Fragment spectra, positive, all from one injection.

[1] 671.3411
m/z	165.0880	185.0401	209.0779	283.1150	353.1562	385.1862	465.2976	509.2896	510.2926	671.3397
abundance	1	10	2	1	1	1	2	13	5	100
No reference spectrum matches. Ranked ion formulas (unconfirmed): C41H48N2NaO5+ (score 0.19, explains 100%). Neutral losses: C6H10O5 to 509.2896. tR 304 s.

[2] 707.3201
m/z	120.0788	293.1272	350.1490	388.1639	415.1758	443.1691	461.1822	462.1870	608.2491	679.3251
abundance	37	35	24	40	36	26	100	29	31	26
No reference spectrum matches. Ranked ion formulas (unconfirmed): C31H51N2O16+ (score 0.10, explains 96%). Neutral losses: CO to 679.3251. tR 308 s.

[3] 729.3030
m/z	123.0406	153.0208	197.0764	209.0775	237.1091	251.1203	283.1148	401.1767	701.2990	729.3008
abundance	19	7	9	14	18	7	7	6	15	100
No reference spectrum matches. Ranked ion formulas (unconfirmed): C40H45N2O11+ (score 0.17, explains 95%). Neutral losses: CO to 701.2990. tR 309 s.

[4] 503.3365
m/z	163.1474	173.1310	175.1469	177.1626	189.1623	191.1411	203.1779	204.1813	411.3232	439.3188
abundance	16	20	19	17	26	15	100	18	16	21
Likely Medicagenic acid, CC1(C)CCC2(C(=O)O)CCC3(C)C(=CCC4C5(C)CC(O)C(O)C(C)(C(=O)O)C5CCC43C)C2C1 or a close isomer (C30H46O6, [M+H]+). Likely class: Prenol lipids. Confidence 0.81. tR 323 s.
Chance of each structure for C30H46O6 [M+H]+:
  Medicagenic acid, CC1(C)CCC2(C(=O)O)CCC3(C)C(=CCC4C5(C)CC(O)C(O)C(C)(C(=O)O)C5CCC43C)C2C1, p=0.34
  not listed, p=0.66
Fragment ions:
  163.1474 C12H19+
  173.1310 C13H17+
  175.1469 C13H19+
  177.1626 C13H21+
  189.1623 C14H21+
  191.1411 C13H19O+
  203.1779 C15H23+
  411.3232 C28H43O2+ (loss of C2H4O4)
  439.3188 C29H43O3+ (loss of CH2O2 + H2O)

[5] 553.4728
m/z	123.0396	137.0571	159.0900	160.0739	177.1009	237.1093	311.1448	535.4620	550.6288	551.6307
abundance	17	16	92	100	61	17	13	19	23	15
Likely the lipid FA 26:1 amide of serotonin (C36H60N2O2, [M+H]+). Confidence 0.76. tR 663 s.
Fragment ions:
  159.0900 C10H11N2+
  160.0739 C10H10NO+
  177.1009 C10H13N2O+
  535.4620 C36H59N2O+ (loss of H2O)

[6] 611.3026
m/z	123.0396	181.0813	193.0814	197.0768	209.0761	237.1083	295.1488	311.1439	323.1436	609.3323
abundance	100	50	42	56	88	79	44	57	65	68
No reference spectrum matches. Ranked ion formulas (unconfirmed): C29H48NaO12+ (score 0.09, explains 94%). tR 747 s.

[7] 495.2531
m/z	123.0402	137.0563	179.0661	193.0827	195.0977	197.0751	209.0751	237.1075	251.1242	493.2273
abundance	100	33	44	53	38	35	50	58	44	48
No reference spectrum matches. Ranked ion formulas (unconfirmed): C24H40NaO9+ (score 0.09, explains 94%). tR 749 s.

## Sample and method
Source given for the study: food metagenome
MS platform: maXis
Material: food and beverage
Extract: ethanol
Method: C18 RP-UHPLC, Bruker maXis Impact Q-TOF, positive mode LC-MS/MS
Data set: Global Foodomics dataset 3500
Tags: food
